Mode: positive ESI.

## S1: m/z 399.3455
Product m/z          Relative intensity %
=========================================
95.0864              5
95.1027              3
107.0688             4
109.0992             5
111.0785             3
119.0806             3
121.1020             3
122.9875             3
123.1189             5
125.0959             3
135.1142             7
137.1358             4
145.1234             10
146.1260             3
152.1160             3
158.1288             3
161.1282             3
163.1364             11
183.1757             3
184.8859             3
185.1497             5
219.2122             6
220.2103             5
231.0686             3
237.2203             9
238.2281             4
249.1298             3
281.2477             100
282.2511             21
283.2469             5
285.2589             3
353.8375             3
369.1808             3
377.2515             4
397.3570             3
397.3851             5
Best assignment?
Best ion formula, uncertain: C24H47O4+. RT = 523 s.
Assigned peaks: m/z 281.2477 C18H33O2+ | m/z 237.2203 C16H29O+ | m/z 135.1142 C10H15+ | m/z 109.0992 C8H13+ | m/z 95.0864 C7H11+
Chance of each structure for C24H46O4 [M+H]+: Dilauroyl peroxide, CCCCCCCCCCCC(=O)OOC(=O)CCCCCCCCCCC 9% | propan-2-yl (Z)-2-(2-hydroxypropoxy)octadec-9-enoate, CCCCCCCCC=CCCCCCCC(OCC(C)O)C(=O)OC(C)C 5% | not listed 86%

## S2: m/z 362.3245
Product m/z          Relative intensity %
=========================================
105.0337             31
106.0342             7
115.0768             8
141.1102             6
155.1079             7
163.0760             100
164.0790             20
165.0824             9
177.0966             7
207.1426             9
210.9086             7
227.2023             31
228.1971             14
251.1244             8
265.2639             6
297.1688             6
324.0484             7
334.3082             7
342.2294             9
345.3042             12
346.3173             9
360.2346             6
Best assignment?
Composition C20H44NO4+; not identified further. RT = 483 s

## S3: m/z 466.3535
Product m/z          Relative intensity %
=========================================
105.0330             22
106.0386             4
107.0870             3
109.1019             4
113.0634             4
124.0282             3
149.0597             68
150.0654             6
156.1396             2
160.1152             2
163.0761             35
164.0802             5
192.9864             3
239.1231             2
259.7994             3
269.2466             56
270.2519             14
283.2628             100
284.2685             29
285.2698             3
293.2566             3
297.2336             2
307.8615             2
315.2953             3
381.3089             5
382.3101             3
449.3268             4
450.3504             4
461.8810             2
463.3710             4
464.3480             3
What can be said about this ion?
Tentatively 2-(2-hexadecanoyloxyethoxy)ethyl benzoate, CCCCCCCCCCCCCCCC(=O)OCCOCCOC(=O)c1ccccc1 or a related isomer (C27H44O5, [M+NH4]+). Class: Benzene and substituted derivatives. RT = 525 s.
Assigned peaks: m/z 283.2628 C18H35O2+ | m/z 269.2466 C17H33O2+ | m/z 163.0761 C10H11O2+ | m/z 149.0597 C9H9O2+ | m/z 105.0330 C7H5O+
Chance of each structure for C27H44O5 [M+NH4]+: 2-(2-hexadecanoyloxyethoxy)ethyl benzoate, CCCCCCCCCCCCCCCC(=O)OCCOCCOC(=O)c1ccccc1 51% | not listed 49%

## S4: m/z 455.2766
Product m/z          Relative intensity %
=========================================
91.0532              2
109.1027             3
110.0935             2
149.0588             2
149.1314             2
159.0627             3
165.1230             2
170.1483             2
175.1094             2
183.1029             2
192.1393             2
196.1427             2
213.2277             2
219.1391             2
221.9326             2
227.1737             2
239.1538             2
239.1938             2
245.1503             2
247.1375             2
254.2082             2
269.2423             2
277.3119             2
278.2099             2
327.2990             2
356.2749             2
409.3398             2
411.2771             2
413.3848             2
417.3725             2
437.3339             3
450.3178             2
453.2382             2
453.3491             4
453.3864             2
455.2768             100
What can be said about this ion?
Best ion formula, uncertain: C26H40NaO5+. This ion alone may not settle the call. RT = 489 s

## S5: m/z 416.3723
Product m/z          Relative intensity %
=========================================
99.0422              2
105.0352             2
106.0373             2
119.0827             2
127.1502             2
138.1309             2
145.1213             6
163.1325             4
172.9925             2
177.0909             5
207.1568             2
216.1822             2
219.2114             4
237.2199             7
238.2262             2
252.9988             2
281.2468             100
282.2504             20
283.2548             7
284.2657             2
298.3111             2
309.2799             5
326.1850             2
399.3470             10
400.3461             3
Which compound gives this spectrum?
C24H50NO4+; most likely C24H46O4 as [M+NH4]+. No structure assigned. Much of the strong signal is not assigned to this ion. RT = 522 s

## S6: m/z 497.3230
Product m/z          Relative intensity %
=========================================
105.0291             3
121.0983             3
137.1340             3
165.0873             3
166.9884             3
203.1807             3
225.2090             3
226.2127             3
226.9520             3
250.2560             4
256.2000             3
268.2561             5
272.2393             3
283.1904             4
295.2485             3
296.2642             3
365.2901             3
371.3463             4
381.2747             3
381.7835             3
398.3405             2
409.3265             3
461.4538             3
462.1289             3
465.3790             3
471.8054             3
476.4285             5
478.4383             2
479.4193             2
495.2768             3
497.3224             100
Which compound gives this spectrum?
Best ion formula, uncertain: C29H46NaO5+. This ion alone may not settle the call. RT = 531 s

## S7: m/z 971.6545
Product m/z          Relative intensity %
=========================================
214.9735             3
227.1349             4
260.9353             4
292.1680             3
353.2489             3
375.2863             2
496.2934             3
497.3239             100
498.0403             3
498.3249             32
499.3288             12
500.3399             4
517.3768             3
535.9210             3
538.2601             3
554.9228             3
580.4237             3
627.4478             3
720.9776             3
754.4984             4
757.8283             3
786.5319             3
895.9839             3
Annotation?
C58H92NaO10+; most likely C29H46O5 as [2M+Na]+. No structure assigned. This ion alone may not settle the call. RT = 537 s

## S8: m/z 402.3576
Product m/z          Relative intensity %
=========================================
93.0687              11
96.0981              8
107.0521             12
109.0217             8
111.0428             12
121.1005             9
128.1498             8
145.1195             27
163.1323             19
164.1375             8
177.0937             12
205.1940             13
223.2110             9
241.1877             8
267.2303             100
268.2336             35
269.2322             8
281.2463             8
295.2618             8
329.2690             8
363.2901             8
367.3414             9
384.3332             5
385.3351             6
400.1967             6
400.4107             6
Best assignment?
C23H48NO4+; most likely C23H44O4 as [M+NH4]+. No structure assigned. Much of the strong signal is not assigned to this ion. RT = 509 s

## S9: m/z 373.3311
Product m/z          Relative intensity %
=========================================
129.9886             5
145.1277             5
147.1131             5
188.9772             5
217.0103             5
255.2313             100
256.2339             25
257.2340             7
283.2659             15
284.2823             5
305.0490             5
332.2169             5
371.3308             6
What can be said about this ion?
Best ion formula, uncertain: C22H45O4+. RT = 516 s.
Assigned peaks: m/z 255.2313 C16H31O2+
Chance of each structure for C22H44O4 [M+H]+: 2-(2-butoxyethoxy)ethyl tetradecanoate, CCCCCCCCCCCCCC(=O)OCCOCCOCCCC 38% | not listed 62%

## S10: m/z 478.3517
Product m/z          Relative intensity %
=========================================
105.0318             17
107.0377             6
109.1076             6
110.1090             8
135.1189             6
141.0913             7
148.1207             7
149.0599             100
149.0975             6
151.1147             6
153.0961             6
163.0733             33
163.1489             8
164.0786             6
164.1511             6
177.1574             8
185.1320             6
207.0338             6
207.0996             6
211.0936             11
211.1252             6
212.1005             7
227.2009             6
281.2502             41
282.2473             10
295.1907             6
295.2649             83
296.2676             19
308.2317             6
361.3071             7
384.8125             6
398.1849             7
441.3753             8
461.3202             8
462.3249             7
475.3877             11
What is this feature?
Best ion formula, uncertain: C28H48NO5+. RT = 518 s.
Assigned peaks: m/z 461.3202 C28H45O5+ | m/z 361.3071 C24H41O2+ | m/z 295.2649 C19H35O2+ | m/z 295.1907 C17H27O4+ | m/z 227.2009 C14H27O2+ | m/z 211.0936 C11H15O4+ | m/z 207.0996 C12H15O3+ | m/z 185.1320 C14H17+ | m/z 163.1489 C12H19+ | m/z 163.0733 C10H11O2+ | m/z 149.0599 C9H9O2+ | m/z 141.0913 C8H13O2+ | m/z 105.0318 C7H5O+

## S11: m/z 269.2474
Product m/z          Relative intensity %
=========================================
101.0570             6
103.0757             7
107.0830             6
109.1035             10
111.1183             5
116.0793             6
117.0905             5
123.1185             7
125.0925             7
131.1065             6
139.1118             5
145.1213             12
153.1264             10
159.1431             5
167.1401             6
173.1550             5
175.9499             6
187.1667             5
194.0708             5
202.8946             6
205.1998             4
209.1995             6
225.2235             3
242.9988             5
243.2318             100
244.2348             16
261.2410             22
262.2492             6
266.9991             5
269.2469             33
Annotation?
Best ion formula, uncertain: C17H33O2+. RT = 515 s.
Assigned peaks: m/z 269.2469 C17H33O2+ precursor | m/z 243.2318 C15H31O2+ | m/z 187.1667 C11H23O2+ | m/z 167.1401 C11H19O+ | m/z 153.1264 C10H17O+ | m/z 145.1213 C8H17O2+ | m/z 139.1118 C9H15O+ | m/z 131.1065 C7H15O2+ | m/z 117.0905 C6H13O2+ | m/z 103.0757 C5H11O2+

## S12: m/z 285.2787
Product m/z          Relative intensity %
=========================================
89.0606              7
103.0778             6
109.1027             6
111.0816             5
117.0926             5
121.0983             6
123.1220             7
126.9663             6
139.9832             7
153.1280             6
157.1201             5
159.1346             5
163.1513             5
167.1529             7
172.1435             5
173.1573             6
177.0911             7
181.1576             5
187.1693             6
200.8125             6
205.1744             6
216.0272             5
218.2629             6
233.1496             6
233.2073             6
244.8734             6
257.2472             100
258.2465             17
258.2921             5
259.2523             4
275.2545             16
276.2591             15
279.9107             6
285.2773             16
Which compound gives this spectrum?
Tentatively ethyl hexadecanoate, CCCCCCCCCCCCCCCC(=O)OCC or a related isomer (C18H36O2, [M+H]+). RT = 533 s.
Assigned peaks: m/z 285.2773 C18H37O2+ precursor | m/z 257.2472 C16H33O2+ | m/z 187.1693 C11H23O2+ | m/z 157.1201 C9H17O2+ | m/z 153.1280 C10H17O+ | m/z 111.0816 C7H11O+
Chance of each structure for C18H36O2 [M+H]+: ethyl hexadecanoate, CCCCCCCCCCCCCCCC(=O)OCC 56% | stearic acid, CCCCCCCCCCCCCCCCCC(=O)O 8% | not listed 36%

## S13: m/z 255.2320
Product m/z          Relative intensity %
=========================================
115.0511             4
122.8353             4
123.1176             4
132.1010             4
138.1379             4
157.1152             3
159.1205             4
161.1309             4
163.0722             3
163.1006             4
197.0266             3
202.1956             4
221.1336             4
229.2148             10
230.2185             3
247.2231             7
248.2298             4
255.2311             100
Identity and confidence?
Best ion formula, uncertain: C16H31O2+. A better scan would help confirm this. RT = 500 s

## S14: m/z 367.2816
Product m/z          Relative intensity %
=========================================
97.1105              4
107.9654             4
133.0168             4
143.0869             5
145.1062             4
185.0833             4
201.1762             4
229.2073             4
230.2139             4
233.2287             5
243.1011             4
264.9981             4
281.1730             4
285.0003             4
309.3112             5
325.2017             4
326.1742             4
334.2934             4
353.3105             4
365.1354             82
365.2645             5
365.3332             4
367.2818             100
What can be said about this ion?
Composition C20H40NaO4+; not identified further. This ion alone may not settle the call. RT = 481 s

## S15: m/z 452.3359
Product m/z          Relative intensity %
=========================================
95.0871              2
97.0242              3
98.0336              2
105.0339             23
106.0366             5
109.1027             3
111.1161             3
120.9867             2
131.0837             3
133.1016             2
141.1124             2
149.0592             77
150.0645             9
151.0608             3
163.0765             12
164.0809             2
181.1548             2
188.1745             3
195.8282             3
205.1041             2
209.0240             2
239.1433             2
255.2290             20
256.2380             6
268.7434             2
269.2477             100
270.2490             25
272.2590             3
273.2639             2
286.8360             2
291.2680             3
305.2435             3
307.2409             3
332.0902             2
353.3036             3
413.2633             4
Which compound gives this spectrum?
C26H46NO5+; most likely C26H42O5 as [M+NH4]+. No structure assigned. RT = 510 s.
Assigned peaks: m/z 269.2477 C17H33O2+ | m/z 255.2290 C16H31O2+ | m/z 149.0592 C9H9O2+ | m/z 105.0339 C7H5O+
Chance of each structure for C26H42O5 [M+NH4]+: CCCCCCCCCCCCCCC(=O)OCCOCCOC(=O)c1ccccc1 (in silico) 8% | CCCCCCCCCCCCCC(=O)OCC(C)OCCOC(=O)c1ccccc1 (in silico) 3% | not listed 89%

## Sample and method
Sample origin: Homo sapiens
Acquired on: maXis
Sample: material: skin swab
Title: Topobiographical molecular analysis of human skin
